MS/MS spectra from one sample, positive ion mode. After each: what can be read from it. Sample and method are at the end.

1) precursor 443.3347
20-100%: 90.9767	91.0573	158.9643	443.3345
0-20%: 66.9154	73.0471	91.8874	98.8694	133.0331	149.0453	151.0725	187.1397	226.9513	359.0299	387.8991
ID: Tentative composition C23H48NaO6+. Another ion of the same compound would help confirm this. Much of the strong signal is not assigned to this ion. RT = 437 s

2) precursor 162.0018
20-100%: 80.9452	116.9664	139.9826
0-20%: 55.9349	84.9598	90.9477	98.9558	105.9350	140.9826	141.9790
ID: Reads as inorganic or metal-containing ion. Confidence 0.80. RT = 575 s

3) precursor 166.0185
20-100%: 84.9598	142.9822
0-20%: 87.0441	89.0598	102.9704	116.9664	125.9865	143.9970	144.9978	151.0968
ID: Reads as inorganic or metal-containing ion. Confidence 0.80. RT = 71 s

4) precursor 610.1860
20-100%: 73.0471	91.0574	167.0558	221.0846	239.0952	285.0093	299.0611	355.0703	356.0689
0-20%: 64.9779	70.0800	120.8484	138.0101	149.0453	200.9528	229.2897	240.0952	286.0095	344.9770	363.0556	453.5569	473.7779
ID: Reads as siloxane background ion. Confidence 0.95. RT = 519 s

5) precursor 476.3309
20-100%: 235.0522 [C12H12O3P+]	291.1153 [C16H20O3P+ loss of C12H27N]	347.1773 [C20H28O3P+ loss of C8H19N]	403.2400 [C24H36O3P+ loss of C4H11N]
0-20%: 58.0658	65.0731	107.0491	126.8722	348.1809	358.2597	459.3021 [C28H44O3P+ loss of NH3]	460.3074
ID: Tentatively bis(2,4-ditert-butylphenyl) hydrogen phosphite, CC(C)(C)c1ccc(OP(O)Oc2ccc(C(C)(C)C)cc2C(C)(C)C)c(C(C)(C)C)c1 (C28H43O3P, [M+NH4]+). Likely class: Benzene and substituted derivatives. Confidence 0.57. RT = 496 s.
Candidates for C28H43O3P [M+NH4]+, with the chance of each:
  0.57 bis(2,4-ditert-butylphenyl) hydrogen phosphite, CC(C)(C)c1ccc(OP(O)Oc2ccc(C(C)(C)C)cc2C(C)(C)C)c(C(C)(C)C)c1
  0.43 none of these

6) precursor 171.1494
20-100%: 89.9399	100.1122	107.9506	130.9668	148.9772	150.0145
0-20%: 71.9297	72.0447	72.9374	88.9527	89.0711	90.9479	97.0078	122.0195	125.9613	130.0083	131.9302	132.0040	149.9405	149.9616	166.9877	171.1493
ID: Tentative composition C9H19N2O+. This scan alone may not settle the call. Much of the strong signal is not assigned to this ion. RT = 536 s

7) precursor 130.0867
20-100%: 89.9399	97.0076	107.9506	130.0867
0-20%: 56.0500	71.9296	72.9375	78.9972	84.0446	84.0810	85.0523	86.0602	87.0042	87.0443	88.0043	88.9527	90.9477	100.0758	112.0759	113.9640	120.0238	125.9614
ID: Likely formula C6H11NO2 ([M+H]+, ion C6H12NO2+). Much of the strong signal is not assigned to this ion. RT = 36 s

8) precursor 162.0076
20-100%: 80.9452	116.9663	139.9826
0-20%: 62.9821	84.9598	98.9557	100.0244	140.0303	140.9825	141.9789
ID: Reads as inorganic or metal-containing ion. Confidence 0.80. RT = 162 s

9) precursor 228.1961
20-100%: 55.0548 [C4H7+ loss of C9H19NO2]	67.0547 [C5H7+ loss of C8H19NO2]	69.0703 [C5H9+ loss of C8H17NO2]	81.0700 [C6H9+ loss of C7H17NO2]	83.0857 [C6H11+ loss of C7H15NO2]	90.9767	91.9800	95.0856 [C7H11+ loss of C6H15NO2]	97.1013 [C7H13+ loss of C6H13NO2]	109.1014 [C8H13+ loss of C5H13NO2]	133.1016 [C10H13+ loss of C3H13NO2]	175.1484 [C13H19+ loss of 2 H2O + NH3]	193.1594 [C13H21O+ loss of H2O + NH3]
0-20%: 73.0288 [C3H5O2+ loss of C10H21N]	92.9810	111.0805 [C7H11O+ loss of C6H15NO]	119.0857 [C9H11+ loss of C4H15NO2]	119.9755	147.1173 [C11H15+ loss of C2H11NO2]	163.9406	163.9649	212.0659
ID: The ion is C13H26NO2+. Confidence 1.00. RT = 349 s

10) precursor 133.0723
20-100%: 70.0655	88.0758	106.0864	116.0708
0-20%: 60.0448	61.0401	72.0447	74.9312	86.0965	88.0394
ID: Fragments with one fitting formula: 116.0708 C5H10NO2+, 88.0758 C4H10NO+, 88.0394 C3H6NO2+, 72.0447 C3H6NO+, 70.0655 C4H8N+, 60.0448 C2H6NO+. Often a marker: 70.0655 (proline immonium); isomers are possible. RT = 43 s

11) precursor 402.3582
20-100%: 283.2633 [C18H35O2+ loss of C5H13NO2]	402.3579 [C23H48NO4+ (precursor)]
0-20%: 57.0705	284.2668
ID: Tentatively 2-hexadecanoyloxyethyl-bis(2-hydroxyethyl)-methylazanium, CCCCCCCCCCCCCCCC(=O)OCC[N+](C)(CCO)CCO or a related isomer (C23H48NO4, [M]+). Confidence 0.69. RT = 360 s.
Candidates, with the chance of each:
  0.69 2-hexadecanoyloxyethyl-bis(2-hydroxyethyl)-methylazanium, CCCCCCCCCCCCCCCC(=O)OCC[N+](C)(CCO)CCO as [M]+
  0.05 2-[2-[2-(methylamino)ethoxy]ethoxy]ethyl hexadecanoate, CCCCCCCCCCCCCCCC(=O)OCCOCCOCCNC as [M+H]+
  0.26 none of these

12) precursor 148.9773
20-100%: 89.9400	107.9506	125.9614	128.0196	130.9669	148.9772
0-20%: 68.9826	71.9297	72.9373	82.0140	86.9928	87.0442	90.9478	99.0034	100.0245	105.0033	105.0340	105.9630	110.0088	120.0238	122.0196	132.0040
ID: Reads as inorganic or metal-containing ion. Confidence 0.80. RT = 575 s

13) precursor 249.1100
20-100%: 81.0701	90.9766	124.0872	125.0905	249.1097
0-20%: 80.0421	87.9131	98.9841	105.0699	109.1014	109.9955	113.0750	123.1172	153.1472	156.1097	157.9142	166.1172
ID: The ion is C12H18NaO4+. Another ion of the same compound would help confirm this. RT = 350 s

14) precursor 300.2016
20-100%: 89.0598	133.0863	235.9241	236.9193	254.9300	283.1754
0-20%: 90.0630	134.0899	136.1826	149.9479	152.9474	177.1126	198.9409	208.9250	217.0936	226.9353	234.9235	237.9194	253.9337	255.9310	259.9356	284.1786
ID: Tentative composition C12H30NO7+. This scan alone may not settle the call. Much of the strong signal is not assigned to this ion. RT = 523 s

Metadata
Instrument: Q Exactive
Study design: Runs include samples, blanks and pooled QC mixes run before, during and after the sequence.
Title: Laboratory UC Berkeley Metabolomics
Keywords: metabolomics, LC/MS
MassIVE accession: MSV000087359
